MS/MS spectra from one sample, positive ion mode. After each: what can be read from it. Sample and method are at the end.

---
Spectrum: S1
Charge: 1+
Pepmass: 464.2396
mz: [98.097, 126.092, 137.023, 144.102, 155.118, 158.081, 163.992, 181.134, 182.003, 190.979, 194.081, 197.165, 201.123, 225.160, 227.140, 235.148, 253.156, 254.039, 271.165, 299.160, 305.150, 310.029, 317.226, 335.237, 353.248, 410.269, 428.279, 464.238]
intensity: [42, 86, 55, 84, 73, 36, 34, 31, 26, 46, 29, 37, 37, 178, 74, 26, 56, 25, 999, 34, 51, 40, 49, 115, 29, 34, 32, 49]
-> By mass alone: 144.102 C7H14NO2+, 126.092 C7H12NO+. Tentative formulas, best first: C23H34N3O7+ (82% of fragment height). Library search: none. RT 4.9 min.

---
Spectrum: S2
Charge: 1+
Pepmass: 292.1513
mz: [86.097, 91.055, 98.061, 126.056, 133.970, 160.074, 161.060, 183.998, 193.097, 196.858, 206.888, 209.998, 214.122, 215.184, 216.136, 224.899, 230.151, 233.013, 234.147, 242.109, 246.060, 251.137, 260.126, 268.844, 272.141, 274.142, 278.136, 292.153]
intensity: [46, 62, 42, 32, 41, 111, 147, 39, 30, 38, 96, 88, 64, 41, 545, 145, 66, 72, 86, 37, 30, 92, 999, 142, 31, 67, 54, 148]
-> C14H23NNaO4+; most likely C14H23NO4 as [M+Na]+. No structure assigned. RT 5.3 min.
Assigned peaks: 292.153 = precursor | 278.136 = C13H21NNaO4+ (loss of CH2) | 274.142 = C14H21NNaO3+ (loss of H2O) | 260.126 = C13H19NNaO3+ (loss of CH4O) | 234.147 = C12H21NNaO2+ (loss of C2H2O2) | 230.151 = C13H21NNaO+ (loss of CH2O3) | 216.136 = C12H19NNaO+ (loss of C2H4O3) | 214.122 = C14H16NO+ (loss of H7NaO3) | 160.074 = C8H11NNaO+ (loss of C6H12O3) | 98.061 = C5H8NO+ (loss of C9H15NaO3) | 91.055 = C7H7+ | 86.097 = C5H12N+

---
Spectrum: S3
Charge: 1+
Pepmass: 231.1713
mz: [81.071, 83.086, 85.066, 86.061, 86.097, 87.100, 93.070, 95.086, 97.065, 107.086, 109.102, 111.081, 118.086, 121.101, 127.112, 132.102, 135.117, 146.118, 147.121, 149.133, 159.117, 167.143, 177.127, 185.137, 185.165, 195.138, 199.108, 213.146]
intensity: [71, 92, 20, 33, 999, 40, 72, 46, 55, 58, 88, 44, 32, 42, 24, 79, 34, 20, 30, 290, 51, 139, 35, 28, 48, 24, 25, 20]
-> C11H23N2O3+; most likely C11H22N2O3 as [M+H]+. No structure assigned. Likely class: Carboxylic acids and derivatives. A better scan would help confirm this. RT 5.4 min.
Assigned peaks: 185.165 = C10H21N2O+ (loss of CH2O2) | 132.102 = C6H14NO2+ (loss of C5H9NO) | 121.101 = C9H13+ (loss of C2H10N2O3) | 111.081 = C7H11O+ (loss of C4H12N2O2) | 109.102 = C8H13+ (loss of C3H10N2O3) | 107.086 = C8H11+ (loss of C3H12N2O3) | 97.065 = C6H9O+ (loss of C5H14N2O2) | 95.086 = C7H11+ (loss of C4H12N2O3) | 93.070 = C7H9+ (loss of C4H14N2O3) | 86.097 = C5H12N+ (loss of C6H11NO3) | 83.086 = C6H11+ (loss of C5H12N2O3) | 81.071 = C6H9+ (loss of C5H14N2O3)

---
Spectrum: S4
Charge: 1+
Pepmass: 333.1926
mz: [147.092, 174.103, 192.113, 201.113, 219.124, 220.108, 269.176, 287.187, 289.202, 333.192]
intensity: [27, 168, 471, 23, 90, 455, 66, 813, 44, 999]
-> C17H25N4O3+; most likely C17H24N4O3 as [M+H]+. No structure assigned. RT 5.1 min.
Assigned peaks: 333.192 = precursor | 289.202 = C16H25N4O+ (loss of CO2) | 287.187 = C16H23N4O+ (loss of CH2O2) | 269.176 = C16H21N4+ (loss of CH2O2 + H2O) | 220.108 = C11H14N3O2+ (loss of C6H11NO) | 219.124 = C11H15N4O+ (loss of C6H10O2) | 192.113 = C10H14N3O+ (loss of C7H11NO2) | 174.103 = C10H12N3+ (loss of C7H13NO3)

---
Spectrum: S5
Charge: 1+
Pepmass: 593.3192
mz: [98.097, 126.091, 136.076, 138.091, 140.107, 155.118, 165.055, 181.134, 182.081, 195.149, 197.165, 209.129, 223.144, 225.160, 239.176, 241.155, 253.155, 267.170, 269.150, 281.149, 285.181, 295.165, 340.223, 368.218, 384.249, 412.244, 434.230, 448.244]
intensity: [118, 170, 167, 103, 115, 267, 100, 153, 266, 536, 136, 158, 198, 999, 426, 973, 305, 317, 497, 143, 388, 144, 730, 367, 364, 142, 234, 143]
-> Tentative composition C29H45N4O9+. A better scan would help confirm this. RT 5.0 min.
Assigned peaks: 448.244 = C23H34N3O6+ (loss of C6H11NO3) | 412.244 = C20H34N3O6+ (loss of C9H11NO3) | 384.249 = C19H34N3O5+ | 368.218 = C18H30N3O5+ | 340.223 = C17H30N3O4+ | 295.165 = C15H23N2O4+ | 285.181 = C14H25N2O4+ | 281.149 = C14H21N2O4+ | 269.150 = C13H21N2O4+ | 267.170 = C14H23N2O3+ | 253.155 = C13H21N2O3+ | 241.155 = C12H21N2O3+ | 239.176 = C13H23N2O2+ | 225.160 = C12H21N2O2+ | 223.144 = C12H19N2O2+ | 209.129 = C11H17N2O2+ | 197.165 = C11H21N2O+ | 195.149 = C11H19N2O+ | 182.081 = C9H12NO3+ | 181.134 = C10H17N2O+ | 165.055 = C9H9O3+ | 155.118 = C8H15N2O+ | 140.107 = C8H14NO+ | 138.091 = C8H12NO+ | 136.076 = C8H10NO+ | 126.091 = C7H12NO+ | 98.097 = C6H12N+

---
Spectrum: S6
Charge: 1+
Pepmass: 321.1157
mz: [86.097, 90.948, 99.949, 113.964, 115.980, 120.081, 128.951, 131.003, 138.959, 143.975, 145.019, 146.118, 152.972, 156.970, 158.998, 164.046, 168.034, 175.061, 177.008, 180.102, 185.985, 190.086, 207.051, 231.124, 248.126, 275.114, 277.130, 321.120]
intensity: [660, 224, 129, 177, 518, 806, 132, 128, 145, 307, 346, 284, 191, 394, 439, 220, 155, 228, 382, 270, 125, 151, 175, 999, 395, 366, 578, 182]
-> Reads as iron adduct ion (FeC16H25O3+). RT 5.3 min.

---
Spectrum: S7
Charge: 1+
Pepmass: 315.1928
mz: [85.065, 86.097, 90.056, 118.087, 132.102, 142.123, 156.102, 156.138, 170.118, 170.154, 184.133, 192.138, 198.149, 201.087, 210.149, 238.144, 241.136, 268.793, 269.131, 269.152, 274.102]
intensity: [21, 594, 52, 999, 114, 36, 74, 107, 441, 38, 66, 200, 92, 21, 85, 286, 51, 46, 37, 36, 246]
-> C15H27N2O5+; most likely C15H26N2O5 as [M+H]+. No structure assigned. Likely class: Carboxylic acids and derivatives. A better scan would help confirm this. RT 5.3 min.
Assigned peaks: 238.144 = C13H20NO3+ (loss of C2H7NO2) | 210.149 = C12H20NO2+ (loss of C3H7NO3) | 198.149 = C11H20NO2+ (loss of C4H7NO3) | 192.138 = C12H18NO+ (loss of C3H9NO4) | 184.133 = C10H18NO2+ (loss of C5H9NO3) | 170.118 = C9H16NO2+ (loss of C6H11NO3) | 156.138 = C9H18NO+ (loss of C6H9NO4) | 156.102 = C8H14NO2+ (loss of C7H13NO3) | 132.102 = C6H14NO2+ (loss of C9H13NO3) | 118.087 = C5H12NO2+ (loss of C10H15NO3) | 90.056 = C3H8NO2+ | 86.097 = C5H12N+

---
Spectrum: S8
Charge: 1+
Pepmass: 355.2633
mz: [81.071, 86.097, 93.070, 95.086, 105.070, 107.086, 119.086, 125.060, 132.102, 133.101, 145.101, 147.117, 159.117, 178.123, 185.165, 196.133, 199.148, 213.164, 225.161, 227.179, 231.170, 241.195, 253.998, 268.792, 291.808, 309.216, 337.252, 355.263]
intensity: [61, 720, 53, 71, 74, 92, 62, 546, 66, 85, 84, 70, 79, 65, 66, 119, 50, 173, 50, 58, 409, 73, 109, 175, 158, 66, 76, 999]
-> Neutral losses: H2O to 337.252. By mass alone: 159.117 C12H15+, 147.117 C11H15+, 145.101 C11H13+, 133.101 C10H13+, 125.060 C7H9O2+, 119.086 C9H11+, 107.086 C8H11+, 105.070 C8H9+, 95.086 C7H11+, 93.070 C7H9+, 86.097 C5H12N+, 81.071 C6H9+. Commonly read as 86.097 (leucine or isoleucine immonium), though other structures fit. Formula: undetermined. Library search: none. RT 5.1 min.

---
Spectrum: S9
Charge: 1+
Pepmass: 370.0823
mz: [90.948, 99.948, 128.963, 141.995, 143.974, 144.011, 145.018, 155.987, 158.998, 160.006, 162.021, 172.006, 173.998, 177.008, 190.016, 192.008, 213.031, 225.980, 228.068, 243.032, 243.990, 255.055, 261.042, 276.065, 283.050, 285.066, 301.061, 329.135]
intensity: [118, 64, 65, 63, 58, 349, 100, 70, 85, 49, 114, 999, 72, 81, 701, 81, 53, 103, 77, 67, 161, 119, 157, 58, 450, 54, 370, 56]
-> Reads as iron adduct ion (FeC14H22N2O6+). RT 5.3 min.

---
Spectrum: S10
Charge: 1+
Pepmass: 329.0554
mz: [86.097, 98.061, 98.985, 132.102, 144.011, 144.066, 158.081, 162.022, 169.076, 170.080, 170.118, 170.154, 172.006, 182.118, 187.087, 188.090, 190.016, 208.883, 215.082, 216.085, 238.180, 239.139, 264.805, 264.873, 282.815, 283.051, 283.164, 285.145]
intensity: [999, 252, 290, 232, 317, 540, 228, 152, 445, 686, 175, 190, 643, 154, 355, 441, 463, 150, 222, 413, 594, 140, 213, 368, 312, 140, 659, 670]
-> Neutral losses: CH2O2 to 283.051. By mass alone: 158.081 C7H12NO3+, 144.066 C6H10NO3+, 98.061 C5H8NO+, 86.097 C5H12N+. Commonly read as 86.097 (leucine or isoleucine immonium), though other structures fit. Formula: undetermined. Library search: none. RT 5.3 min.

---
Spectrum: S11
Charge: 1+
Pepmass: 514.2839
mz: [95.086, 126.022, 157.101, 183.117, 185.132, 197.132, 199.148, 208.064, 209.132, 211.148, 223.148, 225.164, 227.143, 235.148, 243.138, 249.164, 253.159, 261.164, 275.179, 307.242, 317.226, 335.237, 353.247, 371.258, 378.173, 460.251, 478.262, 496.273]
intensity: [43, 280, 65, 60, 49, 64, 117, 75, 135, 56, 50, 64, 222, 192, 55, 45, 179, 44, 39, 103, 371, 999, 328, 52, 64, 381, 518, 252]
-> Tentatively 7-oxo-taurodeoxycholate, CC(CCC(=O)NCCS(=O)(=O)O)C1CCC2C3C(=O)CC4CC(O)CCC4(C)C3CC(O)C12C (C26H43NO7S, [M+H]+). Likely class: Steroids and steroid derivatives. RT 5.5 min.
Candidates for C26H43NO7S [M+H]+, with the chance of each: 7-oxo-taurodeoxycholate, CC(CCC(=O)NCCS(=O)(=O)O)C1CCC2C3C(=O)CC4CC(O)CCC4(C)C3CC(O)C12C 0.54 | something else 0.46
Assigned peaks: 496.273 = C26H42NO6S+ (loss of H2O) | 478.262 = C26H40NO5S+ (loss of 2 H2O) | 460.251 = C26H38NO4S+ (loss of 3 H2O) | 371.258 = C24H35O3+ (loss of C2H9NO4S) | 353.247 = C24H33O2+ (loss of C2H11NO5S) | 335.237 = C24H31O+ (loss of C2H13NO6S) | 317.226 = C24H29+ (loss of C2H15NO7S) | 307.242 = C23H31+ | 261.164 = C20H21+ | 253.159 = C18H21O+ | 249.164 = C19H21+ | 243.138 = C16H19O2+ | 235.148 = C18H19+ | 227.143 = C16H19O+ | 225.164 = C17H21+ | 223.148 = C17H19+ | 211.148 = C16H19+ | 209.132 = C16H17+ | 208.064 = C7H14NO4S+ | 199.148 = C15H19+ | 197.132 = C15H17+ | 185.132 = C14H17+ | 183.117 = C14H15+ | 157.101 = C12H13+ | 126.022 = C2H8NO3S+ | 95.086 = C7H11+

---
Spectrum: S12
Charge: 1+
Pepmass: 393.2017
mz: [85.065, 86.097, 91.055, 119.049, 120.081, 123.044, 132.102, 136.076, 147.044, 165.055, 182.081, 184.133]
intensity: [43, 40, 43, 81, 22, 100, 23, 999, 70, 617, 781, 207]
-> C20H29N2O6+; most likely C20H28N2O6 as [M+H]+. No structure assigned. Likely class: Carboxylic acids and derivatives. RT 5.3 min.
Assigned peaks: 184.133 = C10H18NO2+ | 182.081 = C9H12NO3+ | 165.055 = C9H9O3+ | 147.044 = C9H7O2+ | 136.076 = C8H10NO+ | 123.044 = C7H7O2+ | 119.049 = C8H7O+ | 91.055 = C7H7+ | 86.097 = C5H12N+ | 85.065 = C5H9O+

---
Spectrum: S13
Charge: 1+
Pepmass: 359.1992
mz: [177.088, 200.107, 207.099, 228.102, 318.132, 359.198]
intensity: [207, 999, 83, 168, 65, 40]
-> Tentative composition C20H27N2O4+. RT 5.3 min.
Assigned peaks: 359.198 = precursor | 228.102 = C14H14NO2+ (loss of C6H13NO2) | 200.107 = C13H14NO+ (loss of C7H13NO3)

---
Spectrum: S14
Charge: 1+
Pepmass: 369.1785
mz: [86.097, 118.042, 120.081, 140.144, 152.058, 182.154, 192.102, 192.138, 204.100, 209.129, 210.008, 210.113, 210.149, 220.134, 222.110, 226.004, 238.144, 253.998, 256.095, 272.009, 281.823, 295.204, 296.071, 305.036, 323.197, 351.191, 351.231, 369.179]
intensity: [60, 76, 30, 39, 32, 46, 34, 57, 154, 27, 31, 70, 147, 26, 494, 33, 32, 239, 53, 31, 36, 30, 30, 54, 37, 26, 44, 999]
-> C19H26N2NaO4+; most likely C19H26N2O4 as [M+Na]+. No structure assigned. RT 5.1 min.
Assigned peaks: 369.179 = precursor | 256.095 = C13H15NNaO3+ (loss of C6H11NO) | 238.144 = C13H20NO3+ (loss of C6H6NNaO) | 222.110 = C10H17NNaO3+ (loss of C9H9NO) | 220.134 = C13H18NO2+ (loss of C6H8NNaO2) | 210.149 = C12H20NO2+ (loss of C7H6NNaO2) | 210.113 = C11H16NO3+ (loss of C8H10NNaO) | 209.129 = C11H17N2O2+ (loss of C8H9NaO2) | 204.100 = C10H15NNaO2+ (loss of C9H11NO2) | 192.138 = C12H18NO+ (loss of C7H8NNaO3) | 192.102 = C11H14NO2+ (loss of C8H12NNaO2) | 182.154 = C11H20NO+ (loss of C8H6NNaO3) | 140.144 = C9H18N+ | 120.081 = C8H10N+ | 118.042 = C8H6O+• | 86.097 = C5H12N+

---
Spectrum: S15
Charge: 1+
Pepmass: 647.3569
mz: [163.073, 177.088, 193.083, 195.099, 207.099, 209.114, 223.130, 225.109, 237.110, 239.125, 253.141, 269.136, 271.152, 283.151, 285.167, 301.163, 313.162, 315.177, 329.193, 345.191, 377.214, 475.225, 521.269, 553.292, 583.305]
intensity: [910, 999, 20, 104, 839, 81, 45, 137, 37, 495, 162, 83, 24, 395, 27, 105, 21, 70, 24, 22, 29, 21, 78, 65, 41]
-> Tentative composition C24H47N12O9+. RT 5.4 min.
Candidates for C24H46N12O9 [M+H]+, with the chance of each: COCN(COC)c1nc(NCOCNc2nc(N(COC)COC)nc(N(COC)COC)n2)nc(N(COC)COC)n1 0.33 | something else 0.67
Assigned peaks: 583.305 = C22H39N12O7+ (loss of C2H8O2) | 521.269 = C19H37N8O9+ (loss of C5H10N4) | 207.099 = C8H11N6O+ | 195.099 = C7H11N6O+ | 177.088 = C7H9N6+ | 163.073 = C6H7N6+

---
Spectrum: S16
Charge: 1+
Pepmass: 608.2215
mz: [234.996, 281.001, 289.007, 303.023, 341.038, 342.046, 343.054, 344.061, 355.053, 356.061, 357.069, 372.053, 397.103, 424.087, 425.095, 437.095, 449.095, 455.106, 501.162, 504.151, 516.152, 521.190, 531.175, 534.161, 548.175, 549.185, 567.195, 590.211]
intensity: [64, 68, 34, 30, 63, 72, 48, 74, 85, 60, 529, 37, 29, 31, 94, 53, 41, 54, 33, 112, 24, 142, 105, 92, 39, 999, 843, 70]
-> Tentative formulas, best first: C29H35N3NaO10+ (100% of fragment height). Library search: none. RT 5.4 min.

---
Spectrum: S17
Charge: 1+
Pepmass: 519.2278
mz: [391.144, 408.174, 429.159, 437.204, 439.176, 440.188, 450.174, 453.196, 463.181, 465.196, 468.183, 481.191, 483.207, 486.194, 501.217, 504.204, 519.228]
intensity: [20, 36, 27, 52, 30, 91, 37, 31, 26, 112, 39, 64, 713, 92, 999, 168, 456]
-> Neutral losses: H2O to 501.217, 2 H2O to 483.207, 3 H2O to 465.196. Tentative formulas, best first: C33H31N2O4+ (97% of fragment height). Top candidate: [M+H]+ of C33H30N2O4. If C33H31N2O4+: fragment formulas: 501.217 C33H29N2O3+, 483.207 C33H27N2O2+, 465.196 C33H25N2O+, 437.204 C32H25N2+. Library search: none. RT 5.4 min.

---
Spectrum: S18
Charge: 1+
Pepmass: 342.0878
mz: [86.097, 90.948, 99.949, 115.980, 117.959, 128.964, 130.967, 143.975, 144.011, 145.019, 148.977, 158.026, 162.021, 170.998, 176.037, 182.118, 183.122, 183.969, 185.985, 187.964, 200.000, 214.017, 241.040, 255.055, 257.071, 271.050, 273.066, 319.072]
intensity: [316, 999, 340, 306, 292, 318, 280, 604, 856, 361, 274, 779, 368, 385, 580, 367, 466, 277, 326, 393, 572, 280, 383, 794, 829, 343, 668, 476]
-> Reads as iron adduct ion (FeC13H22N2O5+). RT 5.3 min.

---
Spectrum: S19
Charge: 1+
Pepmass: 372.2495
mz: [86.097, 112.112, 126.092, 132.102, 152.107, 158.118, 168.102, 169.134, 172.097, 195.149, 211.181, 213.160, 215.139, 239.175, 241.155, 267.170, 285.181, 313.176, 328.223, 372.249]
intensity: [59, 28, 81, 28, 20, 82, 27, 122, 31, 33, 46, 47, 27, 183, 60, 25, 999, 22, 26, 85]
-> Tentative composition C18H34N3O5+. A better scan would help confirm this. RT 5.1 min.
Assigned peaks: 372.249 = precursor | 285.181 = C14H25N2O4+ (loss of C4H9NO) | 241.155 = C12H21N2O3+ (loss of C6H13NO2) | 239.175 = C13H23N2O2+ (loss of C5H11NO3) | 213.160 = C11H21N2O2+ (loss of C7H13NO3) | 211.181 = C12H23N2O+ (loss of C6H11NO4) | 169.134 = C9H17N2O+ | 158.118 = C8H16NO2+ | 126.092 = C7H12NO+ | 86.097 = C5H12N+

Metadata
Organism: Alteromonas
Mass spectrometer: Q Exactive
Preparation in this study: Culture extracts, PPL solid-phase extraction, with or without acidification to pH 2; Q Exactive DDA-MS/MS, native ESI with or without post-column iron addition.
Run details: extract: PPL SPE, acidified to pH 2; genotype: wild type; medium: iron-free medium; method: native ESI with post-column iron addition
Data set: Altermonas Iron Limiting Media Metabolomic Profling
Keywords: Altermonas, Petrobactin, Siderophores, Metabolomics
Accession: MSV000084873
